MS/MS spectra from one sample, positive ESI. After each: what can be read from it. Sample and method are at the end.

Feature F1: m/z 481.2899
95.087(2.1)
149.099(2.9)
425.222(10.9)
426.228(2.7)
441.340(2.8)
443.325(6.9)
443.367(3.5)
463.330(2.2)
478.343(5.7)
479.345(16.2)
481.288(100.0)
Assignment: Best ion formula, uncertain: C32H37N2O2+. This scan alone may not settle the call. Eluted at 8.2 min.

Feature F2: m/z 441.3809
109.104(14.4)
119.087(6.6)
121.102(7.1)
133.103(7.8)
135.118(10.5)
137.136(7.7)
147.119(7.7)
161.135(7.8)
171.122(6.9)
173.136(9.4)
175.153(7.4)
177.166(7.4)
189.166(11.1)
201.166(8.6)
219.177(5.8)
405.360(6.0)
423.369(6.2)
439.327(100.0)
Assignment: By mass alone: 135.118 C10H15+, 121.102 C9H13+. Eluted at 8.4 min.

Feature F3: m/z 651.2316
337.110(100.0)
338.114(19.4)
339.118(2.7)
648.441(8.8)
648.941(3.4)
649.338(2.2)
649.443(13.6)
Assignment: Candidate ion formulas, none certain: C31H39O15+, score 0.16. Eluted at 8.7 min.

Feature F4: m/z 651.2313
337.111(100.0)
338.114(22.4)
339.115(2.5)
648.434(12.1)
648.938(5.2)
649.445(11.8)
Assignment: Candidate ion formulas, none certain: C31H39O15+, score 0.22. Eluted at 8.9 min.

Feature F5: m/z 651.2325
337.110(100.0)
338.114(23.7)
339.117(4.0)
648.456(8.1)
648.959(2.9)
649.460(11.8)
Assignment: Candidate ion formulas, none certain: C31H39O15+, score 0.12. Eluted at 9.2 min.

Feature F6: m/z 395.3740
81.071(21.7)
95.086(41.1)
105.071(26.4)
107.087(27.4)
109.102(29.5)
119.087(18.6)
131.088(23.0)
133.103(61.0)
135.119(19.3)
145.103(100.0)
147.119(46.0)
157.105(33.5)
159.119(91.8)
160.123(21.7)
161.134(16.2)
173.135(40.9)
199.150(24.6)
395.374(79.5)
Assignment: By mass alone: 109.102 C8H13+, 107.087 C8H11+, 95.086 C7H11+, 81.071 C6H9+. Eluted at 9.3 min.

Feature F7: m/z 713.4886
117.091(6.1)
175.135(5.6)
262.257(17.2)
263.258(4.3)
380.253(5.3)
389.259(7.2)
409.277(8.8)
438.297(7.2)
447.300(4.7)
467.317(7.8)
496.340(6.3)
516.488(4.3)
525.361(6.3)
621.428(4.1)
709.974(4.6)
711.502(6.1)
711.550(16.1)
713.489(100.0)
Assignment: Unassigned. Eluted at 9.4 min.

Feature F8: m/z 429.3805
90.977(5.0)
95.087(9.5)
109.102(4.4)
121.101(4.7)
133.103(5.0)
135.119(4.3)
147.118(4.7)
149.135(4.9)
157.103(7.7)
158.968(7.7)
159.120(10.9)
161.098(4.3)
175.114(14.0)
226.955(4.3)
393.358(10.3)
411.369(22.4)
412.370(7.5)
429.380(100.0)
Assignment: Precursor loses H2O to 411.369, 2 H2O to 393.358. By mass alone: 135.119 C10H15+, 95.087 C7H11+. Eluted at 9.4 min.

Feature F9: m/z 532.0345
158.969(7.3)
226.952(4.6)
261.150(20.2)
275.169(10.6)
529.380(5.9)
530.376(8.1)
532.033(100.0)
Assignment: Likely inorganic or metal-containing ion. This scan alone may not settle the call. Eluted at 9.6 min.

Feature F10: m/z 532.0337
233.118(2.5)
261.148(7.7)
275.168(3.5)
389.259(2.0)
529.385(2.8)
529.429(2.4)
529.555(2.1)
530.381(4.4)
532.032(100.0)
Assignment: Likely inorganic or metal-containing ion. This scan alone may not settle the call. Eluted at 9.6 min.

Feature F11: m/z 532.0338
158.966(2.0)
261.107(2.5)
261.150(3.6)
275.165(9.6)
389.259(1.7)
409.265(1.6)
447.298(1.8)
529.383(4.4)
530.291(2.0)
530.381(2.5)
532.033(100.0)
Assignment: Likely inorganic or metal-containing ion. This scan alone may not settle the call. Eluted at 9.6 min.

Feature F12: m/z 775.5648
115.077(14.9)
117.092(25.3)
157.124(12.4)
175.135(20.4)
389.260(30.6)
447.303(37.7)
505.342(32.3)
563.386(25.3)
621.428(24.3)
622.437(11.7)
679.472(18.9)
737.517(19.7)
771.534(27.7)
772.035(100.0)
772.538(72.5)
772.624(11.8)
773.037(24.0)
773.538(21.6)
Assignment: By mass alone: 157.124 C9H17O2+, 115.077 C6H11O2+. Eluted at 9.7 min.

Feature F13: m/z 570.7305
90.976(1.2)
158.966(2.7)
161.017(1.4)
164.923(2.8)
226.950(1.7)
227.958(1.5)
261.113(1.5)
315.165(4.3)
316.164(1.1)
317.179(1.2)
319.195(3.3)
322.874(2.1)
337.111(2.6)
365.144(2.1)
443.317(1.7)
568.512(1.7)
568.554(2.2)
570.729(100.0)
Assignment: Likely inorganic or metal-containing ion. This scan alone may not settle the call. Eluted at 9.9 min.

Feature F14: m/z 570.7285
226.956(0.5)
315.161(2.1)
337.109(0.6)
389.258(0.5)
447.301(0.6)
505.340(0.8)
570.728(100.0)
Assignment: Likely inorganic or metal-containing ion. This scan alone may not settle the call. Eluted at 10.0 min.

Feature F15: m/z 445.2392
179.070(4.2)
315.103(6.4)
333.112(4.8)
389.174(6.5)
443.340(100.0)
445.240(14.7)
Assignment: Best ion formula, uncertain: C20H39NaO7P+. Some main peaks are unassigned, so the spectrum may be mixed. Eluted at 10.1 min.

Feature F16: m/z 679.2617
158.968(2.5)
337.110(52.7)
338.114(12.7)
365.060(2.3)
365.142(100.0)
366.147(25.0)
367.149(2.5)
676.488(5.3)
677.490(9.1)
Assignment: Candidate ion formulas, none certain: C33H43O15+, score 0.29. Eluted at 10.1 min.

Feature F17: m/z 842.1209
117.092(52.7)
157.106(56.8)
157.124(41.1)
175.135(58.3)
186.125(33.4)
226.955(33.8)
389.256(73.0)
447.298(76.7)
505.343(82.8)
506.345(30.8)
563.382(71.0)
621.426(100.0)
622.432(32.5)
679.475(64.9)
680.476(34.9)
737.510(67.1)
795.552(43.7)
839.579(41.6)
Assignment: By mass alone: 157.124 C9H17O2+. Eluted at 10.1 min.

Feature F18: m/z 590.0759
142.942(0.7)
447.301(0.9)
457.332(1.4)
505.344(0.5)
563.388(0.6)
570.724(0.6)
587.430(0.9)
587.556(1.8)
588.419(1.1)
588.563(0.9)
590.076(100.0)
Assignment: Likely inorganic or metal-containing ion. This scan alone may not settle the call. Eluted at 10.2 min.

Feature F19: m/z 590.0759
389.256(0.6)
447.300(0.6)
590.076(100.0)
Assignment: Likely inorganic or metal-containing ion. This scan alone may not settle the call. Eluted at 10.3 min.

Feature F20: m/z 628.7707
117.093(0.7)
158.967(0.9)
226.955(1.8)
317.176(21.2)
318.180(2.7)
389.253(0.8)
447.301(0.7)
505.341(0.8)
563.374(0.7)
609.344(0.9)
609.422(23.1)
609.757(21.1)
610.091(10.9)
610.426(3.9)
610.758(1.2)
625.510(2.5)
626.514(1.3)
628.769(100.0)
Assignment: Likely inorganic or metal-containing ion. This scan alone may not settle the call. Eluted at 10.6 min.

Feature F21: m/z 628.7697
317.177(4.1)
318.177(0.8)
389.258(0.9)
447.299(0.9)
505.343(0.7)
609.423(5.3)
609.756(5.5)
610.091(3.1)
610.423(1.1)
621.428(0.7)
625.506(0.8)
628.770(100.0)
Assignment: Likely inorganic or metal-containing ion. This scan alone may not settle the call. Eluted at 10.6 min.

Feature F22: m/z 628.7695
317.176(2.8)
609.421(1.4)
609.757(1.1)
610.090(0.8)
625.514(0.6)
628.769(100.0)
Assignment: Likely inorganic or metal-containing ion. This scan alone may not settle the call. Eluted at 10.6 min.

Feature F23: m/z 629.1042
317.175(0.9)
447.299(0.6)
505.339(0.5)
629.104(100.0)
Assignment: Likely inorganic or metal-containing ion. This scan alone may not settle the call. Eluted at 10.7 min.

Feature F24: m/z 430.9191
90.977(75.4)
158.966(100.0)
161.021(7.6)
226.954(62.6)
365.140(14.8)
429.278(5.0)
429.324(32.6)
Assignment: Probably not a sample metabolite as such: salt cluster ion, C6H6O12Na7+. Eluted at 10.7 min.

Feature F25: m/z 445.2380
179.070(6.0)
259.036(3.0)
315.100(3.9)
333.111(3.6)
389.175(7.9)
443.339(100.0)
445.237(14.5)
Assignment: Best ion formula, uncertain: C20H39NaO7P+. This scan alone may not settle the call. Some main peaks are unassigned, so the spectrum may be mixed. Eluted at 10.8 min.

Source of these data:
Species: Homo sapiens
Mass spectrometer: impact
Material: Urine
Method: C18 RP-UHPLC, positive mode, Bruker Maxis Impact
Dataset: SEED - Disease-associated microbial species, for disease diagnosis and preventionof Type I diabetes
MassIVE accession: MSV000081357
